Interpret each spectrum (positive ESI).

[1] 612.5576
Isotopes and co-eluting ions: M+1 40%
57.0707|32.8 C4H9+
69.0707|22.8 C5H9+
71.0864|33.6 C5H11+
81.0706|38.0 C6H9+
83.0862|37.2 C6H11+
85.1019|25.3 C6H13+
95.0861|52.2 C7H11+
96.9636|22.4
97.1018|33.5 C7H13+
109.1016|31.2 C8H13+
313.2739|100.0
339.2899|83.3 C21H39O3+
357.0692|24.8
577.5204|74.2 C37H69O4+ (H2O + NH3 lost)
Assignment: Composition C37H74NO5+; not identified further. Class: Glycerolipids. Confidence 1.00. Eluted at 24.5 min. CE 27.5.

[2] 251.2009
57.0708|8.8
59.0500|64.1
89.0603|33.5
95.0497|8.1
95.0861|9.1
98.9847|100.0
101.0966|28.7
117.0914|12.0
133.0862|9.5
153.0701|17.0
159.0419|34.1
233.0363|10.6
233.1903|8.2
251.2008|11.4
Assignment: C16H27O2+; most likely C16H26O2 as [M+H]+. No structure assigned. The spectrum may be mixed. Eluted at 24.7 min. CE 27.5.

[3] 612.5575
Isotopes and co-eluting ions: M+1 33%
57.0707|24.3 C4H9+
69.0707|22.9 C5H9+
71.0863|22.5 C5H11+
81.0706|31.3 C6H9+
83.0862|36.0 C6H11+
91.0579|28.4
95.0861|51.4 C7H11+
96.9642|22.8
109.1016|25.1 C8H13+
313.2742|100.0 C19H37O3+
339.2900|75.5 C21H39O3+
355.0704|24.6
357.0678|23.2
577.5203|93.8 C37H69O4+ (H2O + NH3 lost)
Assignment: Best ion formula, uncertain: C37H74NO5+. Class: Glycerolipids. Confidence 0.87. Eluted at 25.4 min. CE 27.5.

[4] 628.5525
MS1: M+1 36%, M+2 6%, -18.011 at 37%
57.0708|43.9 C4H9+
69.0707|26.1 C5H9+
71.0864|40.9 C5H11+
81.0706|42.2 C6H9+
83.0863|33.3 C6H11+
85.1018|22.1 C6H13+
89.0604|100.0
95.0861|46.5 C7H11+
97.1017|22.3 C7H13+
109.1018|36.5 C8H13+
123.1171|22.8 C9H15+
133.0862|77.8
313.2744|73.5 C19H37O3+
355.2839|45.3
Assignment: Best ion formula, uncertain: C37H74NO6+. Eluted at 25.7 min. CE 27.5.

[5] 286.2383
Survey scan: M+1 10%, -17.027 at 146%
57.0707|24.6 C4H9+
71.0864|20.0 C5H11+
81.0705|25.6 C6H9+
82.9456|23.4
93.0705|17.1 C7H9+
95.0862|31.5 C7H11+
121.1016|20.6 C9H13+
155.1434|21.0 C10H19O+
205.1958|18.3 C15H25+ (CH7NO3 lost)
215.1800|16.1 C16H23+ (H9NO3 lost)
223.2063|19.6 C15H27O+ (CH5NO2 lost)
233.1901|24.1 C16H25O+ (2 H2O + NH3 lost)
251.2010|100.0 C16H27O2+ (H2O + NH3 lost)
269.2112|30.5
Assignment: C16H32NO3+; most likely C16H28O3 as [M+NH4]+. No structure assigned. Confidence 0.82. Eluted at 25.7 min. CE 27.5.

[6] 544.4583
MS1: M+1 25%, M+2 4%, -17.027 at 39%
57.0707|37.3 C4H9+
71.0863|28.8 C5H11+
81.0706|24.3 C6H9+
85.1018|12.0 C6H13+
95.0861|30.5 C7H11+
96.9632|13.8
109.1017|15.1 C8H13+
127.1122|29.0 C8H15O+
145.1226|10.2 C8H17O2+
155.1434|34.4 C10H19O+
173.1540|12.7 C10H21O2+
271.1550|7.8 C14H23O5+
355.2847|100.0
383.3161|46.7 C23H43O4+
Assignment: Composition C31H62NO6+; not identified further. Class: Glycerolipids. Confidence 1.00. Eluted at 27.4 min. CE 27.5.

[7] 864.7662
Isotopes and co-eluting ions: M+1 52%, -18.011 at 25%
67.0551|39.7 C5H7+
69.0707|37.1 C5H9+
71.0863|49.9 C5H11+
81.0706|71.6 C6H9+
83.0862|56.5 C6H11+
95.0861|90.3 C7H11+
97.1018|39.5 C7H13+
109.1017|73.9 C8H13+
121.1015|30.5 C9H13+
123.1173|39.4 C9H15+
549.4902|32.8 C35H65O4+
551.5047|54.5 C35H67O4+
577.5208|61.8 C37H69O4+
591.4980|100.0
Assignment: Composition C53H102NO7+; not identified further. Class: Glycerolipids. Confidence 0.96. Eluted at 27.5 min. CE 27.5.

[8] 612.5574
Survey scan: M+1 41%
57.0708|29.2 C4H9+
71.0864|30.1 C5H11+
81.0706|28.1 C6H9+
83.0863|32.4 C6H11+
91.0580|19.7
95.0861|39.5 C7H11+
97.1018|21.1 C7H13+
109.1016|23.8 C8H13+
239.0953|20.7
313.2740|100.0
339.2900|72.9 C21H39O3+
355.0707|19.0
357.0676|22.9
577.5203|66.2 C37H69O4+ (H2O + NH3 lost)
Assignment: Composition C37H74NO5+; not identified further. Class: Glycerolipids. Confidence 1.00. Eluted at 27.5 min. CE 27.5.

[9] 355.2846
57.0708|65.9 C4H9+
71.0863|44.1 C5H11+
81.0706|36.3 C6H9+
82.9456|100.0
83.0862|21.5 C6H11+
85.1018|25.3 C6H13+
90.9773|97.9
91.0579|27.1
95.0861|50.4 C7H11+
109.1017|24.2 C8H13+
127.1122|26.6 C8H15O+
158.9643|36.2
285.0103|17.3
355.2831|36.6 C21H39O4+ precursor
Assignment: Composition C21H39O4+; not identified further. May be an in-source fragment. Confidence 0.98. The spectrum may be mixed. Eluted at 28.2 min. CE 27.5.

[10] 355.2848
57.0708|62.4 C4H9+
67.0550|15.7 C5H7+
71.0864|30.4 C5H11+
81.0706|30.6 C6H9+
82.9456|83.1
90.9773|100.0
91.0579|21.3
95.0862|30.9 C7H11+
103.0760|17.0 C5H11O2+
109.1016|22.6 C8H13+
127.1121|18.1 C8H15O+
158.9644|32.6
285.0101|15.6
355.2837|25.4 C21H39O4+ precursor
Assignment: Composition C21H39O4+; not identified further. May be an in-source fragment. Confidence 0.98. The spectrum may be mixed. Eluted at 28.6 min. CE 27.5.

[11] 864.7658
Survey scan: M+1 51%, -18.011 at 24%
67.0552|38.5 C5H7+
69.0707|38.8 C5H9+
71.0863|42.7 C5H11+
81.0706|82.2 C6H9+
83.0863|57.2 C6H11+
90.9772|40.1
95.0861|100.0 C7H11+
96.9629|49.3
97.1018|48.6 C7H13+
109.1017|73.4 C8H13+
279.2317|42.7
551.5047|50.2 C35H67O4+
577.5198|55.7 C37H69O4+
591.4998|94.2 C37H67O5+
Assignment: Best ion formula, uncertain: C53H102NO7+. Eluted at 31.8 min. CE 27.5.

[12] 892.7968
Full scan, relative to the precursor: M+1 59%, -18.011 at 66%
67.0550|46.7 C5H7+
69.0707|44.6 C5H9+
71.0863|41.2 C5H11+
81.0706|84.6 C6H9+
83.0862|60.4 C6H11+
90.9773|46.8
95.0861|100.0 C7H11+
96.9652|63.7
97.1018|43.5 C7H13+
109.1015|58.6 C8H13+
121.1015|37.8 C9H13+
135.1170|38.2 C10H15+
226.9519|43.4
577.5195|89.3
Assignment: Best ion formula, uncertain: C55H106NO7+. Eluted at 31.8 min. CE 27.5.

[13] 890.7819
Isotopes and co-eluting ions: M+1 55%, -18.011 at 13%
67.0550|37.2 C5H7+
81.0706|91.9 C6H9+
83.0862|44.1 C6H11+
90.9772|58.2
95.0861|100.0 C7H11+
96.9642|51.5
109.1017|48.8 C8H13+
135.1171|50.4 C10H15+
158.9645|37.9
218.9202|38.1
226.9515|41.8
577.5178|66.4
591.4985|57.8
617.5135|50.1
Assignment: C55H104NO7+; most likely C55H100O7 as [M+NH4]+. No structure assigned. Class: Glycerolipids. Confidence 0.90. Eluted at 31.8 min. CE 27.5.

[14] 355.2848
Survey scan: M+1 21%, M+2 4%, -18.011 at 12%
57.0708|90.0 C4H9+
67.0550|42.3 C5H7+
71.0863|66.8 C5H11+
81.0706|78.5 C6H9+
83.0862|54.4 C6H11+
85.1018|46.4 C6H13+
90.9772|37.5
95.0862|73.8 C7H11+
96.9648|100.0
97.1017|31.2 C7H13+
103.0759|46.3 C5H11O2+
109.1016|63.0 C8H13+
155.1433|33.5 C10H19O+
355.2844|35.2 C21H39O4+ precursor
Assignment: Composition C21H39O4+; not identified further. Confidence 1.00. Eluted at 34.8 min. CE 27.5.

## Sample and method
Source: Homo sapiens
Mass spectrometer: Thermo Q Exactive Orbitrap
Extract: acetonitrile phase (polar lipids)
Material: adipose tissue
Clinical group: healthy
Sample: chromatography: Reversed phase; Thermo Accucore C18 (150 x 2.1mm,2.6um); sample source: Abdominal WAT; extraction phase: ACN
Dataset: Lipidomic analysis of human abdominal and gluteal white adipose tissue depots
